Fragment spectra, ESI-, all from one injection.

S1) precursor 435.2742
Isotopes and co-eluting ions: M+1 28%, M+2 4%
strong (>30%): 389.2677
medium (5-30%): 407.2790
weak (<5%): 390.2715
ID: Ion formula C25H39O6-; adduct and structure open. Retention time: 5.1 min. Collision energy 30.

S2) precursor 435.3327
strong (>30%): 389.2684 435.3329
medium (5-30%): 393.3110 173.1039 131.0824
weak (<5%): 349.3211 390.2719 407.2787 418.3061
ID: Probably FA 18:2 amide of arginine, C24H44N4O3, as [M-H]-. The spectrum may be mixed. Retention time: 5.1 min. Collision energy 30.
Fragment ions: m/z 435.3329 C24H43N4O3- (precursor); m/z 393.3110 C23H41N2O3- (CH2N2 lost); m/z 389.2684 C22H35N3O3-•; m/z 349.3211 C22H41N2O- (C2H2N2O2 lost); m/z 173.1039 C6H13N4O2-; m/z 131.0824 C5H11N2O2-

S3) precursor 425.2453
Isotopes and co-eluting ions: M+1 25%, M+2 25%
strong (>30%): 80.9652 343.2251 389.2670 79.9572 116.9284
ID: Ion formula probably C24H38ClO4-. Retention time: 5.1 min. Collision energy 30.

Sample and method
Organism: Mus musculus
MS platform: Thermo Orbitrap Exploris 120
Study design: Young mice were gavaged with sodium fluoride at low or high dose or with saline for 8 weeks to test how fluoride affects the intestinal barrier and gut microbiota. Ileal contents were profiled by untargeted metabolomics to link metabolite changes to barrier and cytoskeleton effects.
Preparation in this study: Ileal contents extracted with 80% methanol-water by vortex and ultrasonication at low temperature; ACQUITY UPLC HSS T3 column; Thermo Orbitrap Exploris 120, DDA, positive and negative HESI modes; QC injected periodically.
Material: ileal contents
Extract: 80% methanol-water
Dose: 24 mg/kg
Treatment: sodium fluoride (gavage)
Strain: C57BL/6J
Time: 8 weeks
Title: High fluoride exposure disrupts the intestinal microbiota and induces intestinal barrier damage
